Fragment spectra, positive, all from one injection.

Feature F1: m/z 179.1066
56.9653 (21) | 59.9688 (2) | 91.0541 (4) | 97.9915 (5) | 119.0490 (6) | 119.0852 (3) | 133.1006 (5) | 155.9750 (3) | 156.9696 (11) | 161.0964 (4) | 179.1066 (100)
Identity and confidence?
Mass differences fit H2O to 161.0964, CH2O2 to 133.1006, C2H4O2 to 119.0852. Composition C11H15O2+; not identified further. This scan alone may not settle the call. Eluted at 177 s.

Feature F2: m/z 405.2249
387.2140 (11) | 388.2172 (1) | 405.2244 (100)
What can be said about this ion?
Mass differences fit H2O to 387.2140. C21H34NaO6+; most likely C21H34O6 as [M+Na]+. No structure assigned. Estimated probability 0.98. Eluted at 177 s.
Possible structures for C21H34O6 [M+Na]+ (probability): Sarcostin, CC(O)C1(O)CCC2(O)C3(O)CC=C4CC(O)CCC4(C)C3CC(O)C12C 0.16; CC(O)C1(O)CCC2(O)C3CC=C4CC(O)CCC4(C)C3C(O)C2(O)C1C 0.03; something else 0.81

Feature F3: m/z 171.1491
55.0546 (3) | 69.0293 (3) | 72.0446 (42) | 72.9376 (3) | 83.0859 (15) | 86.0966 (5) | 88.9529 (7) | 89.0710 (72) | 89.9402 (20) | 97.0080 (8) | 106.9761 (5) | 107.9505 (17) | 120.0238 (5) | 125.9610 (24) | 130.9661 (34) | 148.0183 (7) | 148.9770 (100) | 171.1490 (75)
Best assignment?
Ion formula probably C9H19N2O+. Eluted at 181 s.

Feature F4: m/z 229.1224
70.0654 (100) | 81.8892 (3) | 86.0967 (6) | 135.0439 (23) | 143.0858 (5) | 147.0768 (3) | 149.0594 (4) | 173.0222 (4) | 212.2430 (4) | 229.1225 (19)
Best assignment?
Small ions: 143.0858 C11H11+, 86.0967 C5H12N+, 70.0654 C4H8N+. Eluted at 182 s.

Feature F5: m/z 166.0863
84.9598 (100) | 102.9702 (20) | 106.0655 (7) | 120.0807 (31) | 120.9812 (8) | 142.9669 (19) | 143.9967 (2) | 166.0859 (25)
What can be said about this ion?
Mass differences fit CH2O2 to 120.0807. Composition C9H12NO2+; not identified further. Some main peaks are unassigned, so the spectrum may be mixed. Eluted at 183 s.

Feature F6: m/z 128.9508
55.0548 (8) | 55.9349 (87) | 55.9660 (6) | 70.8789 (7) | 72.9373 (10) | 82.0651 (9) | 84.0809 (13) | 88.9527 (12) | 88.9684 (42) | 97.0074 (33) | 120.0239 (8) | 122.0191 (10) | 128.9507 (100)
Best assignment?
Likely inorganic or metal-containing ion. Estimated probability 0.80. Eluted at 187 s.

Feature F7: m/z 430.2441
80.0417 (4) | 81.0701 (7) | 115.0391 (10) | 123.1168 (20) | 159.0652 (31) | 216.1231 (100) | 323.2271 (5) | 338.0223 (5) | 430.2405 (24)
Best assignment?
Assigned ions: 216.1231 C10H18NO4+, 159.0652 C7H11O4+, 123.1168 C9H15+. [M+H]+ of C21H35NO8, probably COC(=O)CCC(=O)OCCN1C(C)(C)CC(OC(=O)CCC(=O)OC)CC1(C)C. Estimated probability 0.76. Eluted at 187 s.
Possible structures for C21H35NO8 [M+H]+ (probability): COC(=O)CCC(=O)OCCN1C(C)(C)CC(OC(=O)CCC(=O)OC)CC1(C)C 0.76; something else 0.24

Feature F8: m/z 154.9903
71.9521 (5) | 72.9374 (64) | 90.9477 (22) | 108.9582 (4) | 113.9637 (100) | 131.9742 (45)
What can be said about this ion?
Likely inorganic or metal-containing ion. Estimated probability 0.80. Eluted at 190 s.

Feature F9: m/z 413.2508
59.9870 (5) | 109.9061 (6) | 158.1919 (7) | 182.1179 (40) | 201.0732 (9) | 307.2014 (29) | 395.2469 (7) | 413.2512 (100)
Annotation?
Not annotated. Eluted at 192 s.

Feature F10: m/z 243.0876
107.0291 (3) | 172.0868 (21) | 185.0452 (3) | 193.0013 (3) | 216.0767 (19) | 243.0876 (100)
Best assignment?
Mass differences fit HCN to 216.0767. Tentatively lumichrome, Cc1cc2nc3[nH]c(=O)[nH]c(=O)c3nc2cc1C (C12H10N4O2, [M+H]+). Likely class: Pteridines and derivatives. Estimated probability 0.58. Eluted at 194 s.
Possible structures for C12H10N4O2 [M+H]+ (probability): lumichrome, Cc1cc2nc3[nH]c(=O)[nH]c(=O)c3nc2cc1C 0.58; Cc1cc(C)c2nc3c(=O)[nH][nH]c(=O)c3nc2c1 0.06; 6,9-dimethyl-1H-benzo[g]pteridine-2,4-dione, Cc1ccc(C)c2nc3c(=O)[nH]c(=O)[nH]c3nc12 0.05; something else 0.31

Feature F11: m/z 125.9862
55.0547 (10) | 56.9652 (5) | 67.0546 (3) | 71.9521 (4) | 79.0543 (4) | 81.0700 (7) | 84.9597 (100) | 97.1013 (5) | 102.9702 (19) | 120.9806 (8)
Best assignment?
Unknown. Eluted at 194 s.

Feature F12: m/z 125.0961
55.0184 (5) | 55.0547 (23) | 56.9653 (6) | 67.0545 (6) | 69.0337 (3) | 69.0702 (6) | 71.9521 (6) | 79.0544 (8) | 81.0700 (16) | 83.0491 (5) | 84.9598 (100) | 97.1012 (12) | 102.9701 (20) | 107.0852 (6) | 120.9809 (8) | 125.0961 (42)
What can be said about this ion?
Mass differences fit CO to 97.1012. C8H13O+; most likely C8H12O as [M+H]+. No structure assigned. Some main peaks are unassigned, so the spectrum may be mixed. Eluted at 195 s.

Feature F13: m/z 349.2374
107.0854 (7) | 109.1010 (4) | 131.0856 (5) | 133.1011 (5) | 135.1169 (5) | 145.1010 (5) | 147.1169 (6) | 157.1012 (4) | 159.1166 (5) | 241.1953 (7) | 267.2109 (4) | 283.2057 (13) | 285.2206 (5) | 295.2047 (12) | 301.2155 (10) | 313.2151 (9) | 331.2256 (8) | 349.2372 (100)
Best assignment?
Mass differences fit 3 H2O to 295.2047, CH2O2 + H2O to 285.2206. Tentatively Alfadolone, CC12CC(=O)C3C(CCC4CC(O)CCC43C)C1CCC2C(=O)CO (C21H32O4, [M+H]+). Likely class: Steroids and steroid derivatives. Estimated probability 0.61. Eluted at 197 s.
Possible structures for C21H32O4 [M+H]+ (probability): Alfadolone, CC12CC(=O)C3C(CCC4CC(O)CCC43C)C1CCC2C(=O)CO 0.61; CC(=O)C1(O)CCC2C3CCC4CC(O)CCC4(C)C3C(=O)CC21C 0.07; CC12CCCCC1CCC1C2C2CC3(C(O)O2)C(C(=O)CO)CCC13 0.05; CC12CCC(O)CC1CCC1C2C(=O)CC2(C)C1CCC(=O)C2(C)O 0.04; something else 0.23

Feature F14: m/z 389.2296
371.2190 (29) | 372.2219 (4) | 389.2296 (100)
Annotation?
Mass differences fit H2O to 371.2190. Tentatively Arbaprostil, CCCCCC(C)(O)C=CC1C(O)CC(=O)C1CC=CCCCC(=O)O (C21H34O5, [M+Na]+). Estimated probability 0.65. Eluted at 201 s.
Possible structures for C21H34O5 [M+Na]+ (probability): Arbaprostil, CCCCCC(C)(O)C=CC1C(O)CC(=O)C1CC=CCCCC(=O)O 0.65; Prostaglandin E2 methyl ester, CCCCCC(O)C=CC1C(O)CC(=O)C1CC=CCCCC(=O)OC 0.04; CCCCCC(O)C=CC1C(CCCCCCC(=O)O)=C(C=O)CC1O 0.03; something else 0.28

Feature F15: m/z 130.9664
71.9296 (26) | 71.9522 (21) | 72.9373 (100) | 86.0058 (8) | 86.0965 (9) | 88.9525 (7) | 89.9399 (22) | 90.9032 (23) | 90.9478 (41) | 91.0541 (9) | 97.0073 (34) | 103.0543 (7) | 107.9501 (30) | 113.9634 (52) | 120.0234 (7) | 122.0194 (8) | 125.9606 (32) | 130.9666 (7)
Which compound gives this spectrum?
Likely inorganic or metal-containing ion. Estimated probability 0.80. Eluted at 201 s.

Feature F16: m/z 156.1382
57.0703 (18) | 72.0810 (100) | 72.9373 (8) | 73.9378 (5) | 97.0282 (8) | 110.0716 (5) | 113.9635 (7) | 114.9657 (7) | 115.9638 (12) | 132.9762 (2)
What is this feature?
Main product ions: 72.0810 C4H10N+, 57.0703 C4H9+. C9H18NO+; most likely C9H17NO as [M+H]+. No structure assigned. Estimated probability 0.70. Eluted at 201 s.

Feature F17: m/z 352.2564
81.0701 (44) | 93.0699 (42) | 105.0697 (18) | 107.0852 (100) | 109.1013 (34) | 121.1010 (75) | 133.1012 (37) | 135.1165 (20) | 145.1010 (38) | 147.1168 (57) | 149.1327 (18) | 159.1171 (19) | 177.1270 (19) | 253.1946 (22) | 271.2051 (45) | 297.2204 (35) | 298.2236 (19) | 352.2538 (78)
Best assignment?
Small ions: 147.1168 C11H15+, 121.1010 C9H13+, 107.0852 C8H11+. Eluted at 202 s.

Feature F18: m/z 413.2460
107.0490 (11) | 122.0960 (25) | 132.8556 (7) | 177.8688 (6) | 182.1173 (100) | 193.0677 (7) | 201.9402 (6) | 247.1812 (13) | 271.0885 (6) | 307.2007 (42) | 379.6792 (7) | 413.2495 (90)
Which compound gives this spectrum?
Formula candidates: C21H37N2O4S+ (score 0.63, explains 63%). Top candidate: [M+H]+ of C21H36N2O4S. Assuming C21H37N2O4S+: peaks explained: 307.2007 C17H27N2O3+, 182.1173 C10H16NO2+. Eluted at 202 s.

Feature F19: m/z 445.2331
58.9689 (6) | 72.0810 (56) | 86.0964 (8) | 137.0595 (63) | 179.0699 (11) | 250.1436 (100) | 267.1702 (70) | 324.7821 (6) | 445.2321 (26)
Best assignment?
Tentatively JBIR-94, COc1cc(CCC(=O)NCCCCNC(=O)CCc2ccc(O)c(OC)c2)ccc1O (C24H32N2O6, [M+H]+). Estimated probability 0.69. Eluted at 203 s.
Possible structures for C24H32N2O6 [M+H]+ (probability): JBIR-94, COc1cc(CCC(=O)NCCCCNC(=O)CCc2ccc(O)c(OC)c2)ccc1O 0.69; something else 0.31

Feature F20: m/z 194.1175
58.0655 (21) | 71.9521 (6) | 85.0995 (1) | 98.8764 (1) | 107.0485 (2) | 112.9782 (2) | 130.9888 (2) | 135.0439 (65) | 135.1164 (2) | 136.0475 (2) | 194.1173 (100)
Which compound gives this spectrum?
Mass differences fit C3H9N to 135.0439. Fragment formulas: 135.0439 C8H7O2+, 58.0655 C3H8N+. Tentatively (4-carboxyphenyl)methyl-trimethylazanium, C[N+](C)(C)Cc1ccc(C(=O)O)cc1 (C11H16NO2, [M]+). Estimated probability 0.57. Eluted at 208 s.
Possible structures for C11H16NO2 [M]+ (probability): (4-carboxyphenyl)methyl-trimethylazanium, C[N+](C)(C)Cc1ccc(C(=O)O)cc1 0.57; (3-carboxyphenyl)methyl-trimethylazanium, C[N+](C)(C)Cc1cccc(C(=O)O)c1 0.06; something else 0.37

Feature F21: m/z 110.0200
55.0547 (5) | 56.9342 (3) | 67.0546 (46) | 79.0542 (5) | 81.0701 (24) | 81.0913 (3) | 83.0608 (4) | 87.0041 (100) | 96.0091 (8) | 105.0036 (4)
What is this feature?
Probably not a sample metabolite as such: magnesium adduct ion, MgC2H4N3O+. This scan alone may not settle the call. Estimated probability 0.90. Eluted at 210 s.

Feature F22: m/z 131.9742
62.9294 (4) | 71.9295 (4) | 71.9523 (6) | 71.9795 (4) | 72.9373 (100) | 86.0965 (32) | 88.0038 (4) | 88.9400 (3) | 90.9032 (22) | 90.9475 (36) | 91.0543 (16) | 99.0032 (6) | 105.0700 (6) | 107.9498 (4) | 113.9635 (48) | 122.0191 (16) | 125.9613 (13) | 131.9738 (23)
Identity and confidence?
Likely inorganic or metal-containing ion. Estimated probability 0.80. Eluted at 213 s.

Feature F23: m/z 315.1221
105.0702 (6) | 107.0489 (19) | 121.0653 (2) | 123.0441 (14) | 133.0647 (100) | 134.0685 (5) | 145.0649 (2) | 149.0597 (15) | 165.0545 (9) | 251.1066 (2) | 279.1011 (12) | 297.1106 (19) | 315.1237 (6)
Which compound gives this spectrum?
Mass differences fit H2O to 297.1106, 2 H2O to 279.1011. Tentatively 6-Hydroxyenterolactone, O=C1OCC(Cc2cccc(O)c2)C1Cc1cc(O)ccc1O or a related isomer (C18H18O5, [M+H]+). Likely class: Furanoid lignans. Estimated probability 0.52. Eluted at 215 s.
Possible structures for C18H18O5 [M+H]+ (probability): 5-Hydroxyenterolactone, O=C1OCC(Cc2cccc(O)c2)C1Cc1cc(O)cc(O)c1 0.26; 4'-Hydroxyenterolactone, O=C1OCC(Cc2ccc(O)c(O)c2)C1Cc1cccc(O)c1 0.10; 4-Hydroxyenterolactone, O=C1OCC(Cc2cccc(O)c2)C1Cc1ccc(O)c(O)c1 0.08; 6'-Hydroxyenterolactone, O=C1OCC(Cc2cc(O)ccc2O)C1Cc1cccc(O)c1 0.04; 6-Hydroxyenterolactone, O=C1OCC(Cc2cccc(O)c2)C1Cc1cc(O)ccc1O 0.04; something else 0.48

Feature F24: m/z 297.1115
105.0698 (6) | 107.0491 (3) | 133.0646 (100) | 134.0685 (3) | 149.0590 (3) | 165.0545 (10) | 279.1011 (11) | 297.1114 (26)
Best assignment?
Mass differences fit H2O to 279.1011. Composition C18H17O4+; not identified further. Estimated probability 1.00. Eluted at 217 s.
Possible structures for C18H18O5 [M+H-H2O]+ (probability): 4-Hydroxyenterolactone, O=C1OCC(Cc2cccc(O)c2)C1Cc1ccc(O)c(O)c1 0.24; 5-Hydroxyenterolactone, O=C1OCC(Cc2cccc(O)c2)C1Cc1cc(O)cc(O)c1 0.20; 6-Hydroxyenterolactone, O=C1OCC(Cc2cccc(O)c2)C1Cc1cc(O)ccc1O 0.09; 2-Hydroxyenterolactone, O=C1OCC(Cc2cccc(O)c2)C1Cc1cccc(O)c1O 0.04; something else 0.43

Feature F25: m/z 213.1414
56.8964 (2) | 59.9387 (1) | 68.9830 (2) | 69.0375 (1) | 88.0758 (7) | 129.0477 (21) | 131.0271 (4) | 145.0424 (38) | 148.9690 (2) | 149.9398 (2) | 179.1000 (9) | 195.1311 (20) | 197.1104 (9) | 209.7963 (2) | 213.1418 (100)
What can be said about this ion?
Likely inorganic or metal-containing ion. This scan alone may not settle the call. Estimated probability 0.78. Eluted at 217 s.

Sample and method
Organism: Rattus
Instrument: Q Exactive
Preparation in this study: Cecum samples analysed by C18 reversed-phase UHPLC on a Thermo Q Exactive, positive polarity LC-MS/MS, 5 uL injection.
Material: cecum
Method: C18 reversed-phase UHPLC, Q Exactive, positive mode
Data set: SEED - Rat Cecum
